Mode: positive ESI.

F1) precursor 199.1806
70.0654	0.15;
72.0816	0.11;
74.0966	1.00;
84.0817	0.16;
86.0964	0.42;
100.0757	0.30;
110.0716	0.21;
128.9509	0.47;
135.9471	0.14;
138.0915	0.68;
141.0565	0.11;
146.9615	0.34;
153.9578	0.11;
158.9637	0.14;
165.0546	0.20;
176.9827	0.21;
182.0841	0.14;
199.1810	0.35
Ion C11H23N2O+, likely [M+H]+ of C11H22N2O; structure open. Eluted at 1.6 min.

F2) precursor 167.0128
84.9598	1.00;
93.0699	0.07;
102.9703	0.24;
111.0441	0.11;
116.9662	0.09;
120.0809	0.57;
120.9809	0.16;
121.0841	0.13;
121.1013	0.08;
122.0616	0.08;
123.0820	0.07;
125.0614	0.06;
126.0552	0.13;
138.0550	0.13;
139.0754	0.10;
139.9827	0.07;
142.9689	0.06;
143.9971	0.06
Likely inorganic or metal-containing ion. A better scan would help confirm this. Eluted at 1.6 min.

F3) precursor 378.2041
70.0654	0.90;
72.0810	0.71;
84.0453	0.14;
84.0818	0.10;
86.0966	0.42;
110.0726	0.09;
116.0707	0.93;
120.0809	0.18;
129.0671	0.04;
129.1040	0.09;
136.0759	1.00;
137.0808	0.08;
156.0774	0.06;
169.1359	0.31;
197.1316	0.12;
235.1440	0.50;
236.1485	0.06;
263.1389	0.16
Tentatively Val-Tyr-Pro, CC(C)C(N)C(=O)NC(Cc1ccc(O)cc1)C(=O)N1CCCC1C(=O)O or a related isomer (C19H27N3O5, [M+H]+). Class: Carboxylic acids and derivatives. Eluted at 1.6 min.
Possible structures for C19H27N3O5 [M+H]+ (probability): Val-Tyr-Pro, CC(C)C(N)C(=O)NC(Cc1ccc(O)cc1)C(=O)N1CCCC1C(=O)O 25% | Tyr-Val-Pro, CC(C)C(NC(=O)C(N)Cc1ccc(O)cc1)C(=O)N1CCCC1C(=O)O 21% | other 54%
Peak formulas, by exact mass: 70.0654 = C4H8N+ | 72.0810 = C4H10N+ | 84.0453 = C4H6NO+ | 84.0818 = C5H10N+ | 86.0966 = C5H12N+ | 116.0707 = C5H10NO2+ | 120.0809 = C8H10N+ | 136.0759 = C8H10NO+ | 156.0774 = C6H10N3O2+ | 197.1316 = C15H17+ | 235.1440 = C13H19N2O2+ | 263.1389 = C14H19N2O3+

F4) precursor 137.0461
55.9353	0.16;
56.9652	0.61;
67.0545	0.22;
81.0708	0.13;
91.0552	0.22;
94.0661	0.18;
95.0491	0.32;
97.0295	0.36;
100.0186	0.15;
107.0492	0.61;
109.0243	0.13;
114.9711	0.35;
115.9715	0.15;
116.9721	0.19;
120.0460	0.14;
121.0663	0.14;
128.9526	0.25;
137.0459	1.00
Ion formula probably C5H5N4O+. A better scan would help confirm this. Some main peaks are unassigned, so the spectrum may be mixed. Eluted at 1.6 min.

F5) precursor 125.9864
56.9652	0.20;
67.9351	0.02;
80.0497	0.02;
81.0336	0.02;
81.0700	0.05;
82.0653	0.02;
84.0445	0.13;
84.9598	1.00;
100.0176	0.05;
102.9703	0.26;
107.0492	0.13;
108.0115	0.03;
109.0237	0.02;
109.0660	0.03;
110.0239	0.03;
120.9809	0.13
Likely calcium adduct ion: CaC3H4NO2+. Eluted at 1.6 min.

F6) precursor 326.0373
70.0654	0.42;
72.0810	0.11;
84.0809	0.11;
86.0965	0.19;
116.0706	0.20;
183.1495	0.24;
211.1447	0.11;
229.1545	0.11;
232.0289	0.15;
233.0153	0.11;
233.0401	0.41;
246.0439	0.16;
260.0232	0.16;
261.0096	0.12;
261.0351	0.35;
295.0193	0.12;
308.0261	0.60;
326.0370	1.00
[M+H]+ of C11H11N5O3S2; best candidate, uncertain: Urothion, CSc1c(C(O)CO)sc2nc3nc(N)[nH]c(=O)c3nc12. Eluted at 1.6 min.

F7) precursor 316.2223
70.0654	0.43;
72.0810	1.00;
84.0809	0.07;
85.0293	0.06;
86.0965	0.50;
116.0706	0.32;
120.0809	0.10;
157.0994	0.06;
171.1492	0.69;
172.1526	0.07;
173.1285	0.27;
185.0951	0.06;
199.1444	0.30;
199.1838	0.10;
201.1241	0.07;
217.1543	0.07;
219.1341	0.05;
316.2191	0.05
Tentatively CC(C)C(N)C(=O)NC(C(=O)NC(C(=O)O)C(C)C)C(C)C or a related isomer (C15H29N3O4, [M+H]+). Class: Polypeptides. Eluted at 1.6 min.
Possible structures for C15H29N3O4 [M+H]+ (probability): CC(C)C(N)C(=O)NC(C(=O)NC(C(=O)O)C(C)C)C(C)C 69% | other 31%
Peak formulas, by exact mass: 70.0654 = C4H8N+ | 72.0810 = C4H10N+ | 84.0809 = C5H10N+ | 85.0293 = C4H5O2+ | 86.0965 = C5H12N+ | 116.0706 = C5H10NO2+ | 120.0809 = C8H10N+ | 171.1492 = C9H19N2O+ | 173.1285 = C8H17N2O2+ | 199.1444 = C10H19N2O2+ | 201.1241 = C9H17N2O3+ | 217.1543 = C10H21N2O3+ | 219.1341 = C9H19N2O4+

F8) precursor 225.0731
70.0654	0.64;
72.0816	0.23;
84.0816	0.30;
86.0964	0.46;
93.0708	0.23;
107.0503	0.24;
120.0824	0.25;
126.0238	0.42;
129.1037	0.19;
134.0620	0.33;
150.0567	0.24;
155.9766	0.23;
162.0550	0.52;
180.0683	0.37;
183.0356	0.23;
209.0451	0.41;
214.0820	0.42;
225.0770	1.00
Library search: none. Formula: undetermined. Small ions: 93.0708 C7H9+, 70.0654 C4H8N+. Commonly read as 70.0654 (proline immonium), though other structures fit. Eluted at 1.7 min.

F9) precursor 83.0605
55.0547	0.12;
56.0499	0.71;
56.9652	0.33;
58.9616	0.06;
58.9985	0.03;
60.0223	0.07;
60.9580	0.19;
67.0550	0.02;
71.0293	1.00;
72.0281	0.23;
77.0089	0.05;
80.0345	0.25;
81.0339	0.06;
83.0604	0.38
Ion formula probably C4H7N2+. The call may need more than this one scan. Some main peaks are unassigned, so the spectrum may be mixed. Eluted at 1.7 min.

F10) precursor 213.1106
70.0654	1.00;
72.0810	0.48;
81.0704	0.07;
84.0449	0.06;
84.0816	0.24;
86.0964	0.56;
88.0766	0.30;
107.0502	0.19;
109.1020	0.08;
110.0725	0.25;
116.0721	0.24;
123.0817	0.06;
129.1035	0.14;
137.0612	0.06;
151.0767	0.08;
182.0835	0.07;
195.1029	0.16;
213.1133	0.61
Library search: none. Formula: undetermined. Small ions: 88.0766 C4H10NO+, 84.0816 C5H10N+, 72.0810 C4H10N+, 70.0654 C4H8N+. Commonly read as 84.0816 (lysine or pipecolate immonium), 70.0654 (proline immonium), though other structures fit. Eluted at 1.7 min.

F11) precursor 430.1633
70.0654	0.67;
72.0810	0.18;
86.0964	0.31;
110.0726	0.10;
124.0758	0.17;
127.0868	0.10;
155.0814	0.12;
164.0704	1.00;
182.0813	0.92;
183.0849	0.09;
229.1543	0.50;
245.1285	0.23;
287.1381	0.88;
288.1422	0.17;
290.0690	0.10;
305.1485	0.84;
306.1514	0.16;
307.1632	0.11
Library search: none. Formula: undetermined. Small ions: 86.0964 C5H12N+, 72.0810 C4H10N+, 70.0654 C4H8N+. Commonly read as 86.0964 (leucine or isoleucine immonium), 70.0654 (proline immonium), though other structures fit. Eluted at 1.7 min.

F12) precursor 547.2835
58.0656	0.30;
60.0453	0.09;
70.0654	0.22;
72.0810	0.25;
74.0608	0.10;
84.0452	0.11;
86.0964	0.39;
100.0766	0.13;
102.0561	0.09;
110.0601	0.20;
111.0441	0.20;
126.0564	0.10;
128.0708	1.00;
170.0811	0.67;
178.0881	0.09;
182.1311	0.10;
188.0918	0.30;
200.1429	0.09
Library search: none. Formula: undetermined. Small ions: 100.0766 C5H10NO+, 86.0964 C5H12N+, 84.0452 C4H6NO+, 74.0608 C3H8NO+, 72.0810 C4H10N+, 70.0654 C4H8N+, 60.0453 C2H6NO+, 58.0656 C3H8N+. Commonly read as 86.0964 (leucine or isoleucine immonium), 70.0654 (proline immonium), though other structures fit. Eluted at 1.7 min.

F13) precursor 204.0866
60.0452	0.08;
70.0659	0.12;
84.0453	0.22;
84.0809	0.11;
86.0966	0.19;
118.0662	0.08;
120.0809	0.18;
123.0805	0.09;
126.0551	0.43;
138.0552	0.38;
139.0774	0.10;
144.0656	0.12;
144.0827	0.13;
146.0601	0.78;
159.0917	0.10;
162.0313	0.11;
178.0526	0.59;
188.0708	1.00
Ion formula probably C8H14NO5+. Some main peaks are unassigned, so the spectrum may be mixed. Eluted at 1.7 min.

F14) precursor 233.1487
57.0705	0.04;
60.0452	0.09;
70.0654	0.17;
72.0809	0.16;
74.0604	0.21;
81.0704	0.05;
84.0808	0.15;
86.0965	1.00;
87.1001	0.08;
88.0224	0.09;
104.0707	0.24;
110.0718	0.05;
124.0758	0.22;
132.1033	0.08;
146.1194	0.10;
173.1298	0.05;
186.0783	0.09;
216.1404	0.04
Ion C10H21N2O4+, likely [M+H]+ of C10H20N2O4; structure open. Class: Carboxylic acids and derivatives. A better scan would help confirm this. Eluted at 1.7 min.
Peak formulas, by exact mass: 57.0705 = C4H9+ | 60.0452 = C2H6NO+ | 70.0654 = C4H8N+ | 72.0809 = C4H10N+ | 74.0604 = C3H8NO+ | 81.0704 = C6H9+ | 84.0808 = C5H10N+ | 86.0965 = C5H12N+ | 104.0707 = C4H10NO2+ | 124.0758 = C7H10NO+

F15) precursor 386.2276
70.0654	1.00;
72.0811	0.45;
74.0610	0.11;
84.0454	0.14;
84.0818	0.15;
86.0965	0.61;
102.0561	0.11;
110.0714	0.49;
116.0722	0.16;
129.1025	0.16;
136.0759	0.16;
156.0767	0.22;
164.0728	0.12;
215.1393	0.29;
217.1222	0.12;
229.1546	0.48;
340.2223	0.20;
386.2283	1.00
Ion C18H32N3O6+, likely [M+H]+ of C18H31N3O6; structure open. Eluted at 1.7 min.
Peak formulas, by exact mass: 70.0654 = C4H8N+ | 72.0811 = C4H10N+ | 74.0610 = C3H8NO+ | 84.0454 = C4H6NO+ | 84.0818 = C5H10N+ | 86.0965 = C5H12N+ | 110.0714 = C5H8N3+ | 129.1025 = C6H13N2O+ | 136.0759 = C8H10NO+ | 156.0767 = C6H10N3O2+ | 215.1393 = C10H19N2O3+ | 229.1546 = C11H21N2O3+ | 340.2223 = C17H30N3O4+ | 386.2283 = C18H32N3O6+ (precursor)

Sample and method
Organism or sample type: Mus musculus
Acquired on: Q-Exactive
Preparation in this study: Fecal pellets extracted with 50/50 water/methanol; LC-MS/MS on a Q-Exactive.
Dose: 4 weeks
Material: feces
Time: collection 7
Setting: In chamber
Latitude and longitude as deposited: 32.84 N, 117.26 W
Medium: high-fat diet
Cage: 10
Treatment: intermittent hypoxia (IHH)
Extract: 50/50 water/methanol
Genotype: LDLR knockout
Project: Mouse Fecal Metabolites
Tags: Mouse, Fecal, Feces
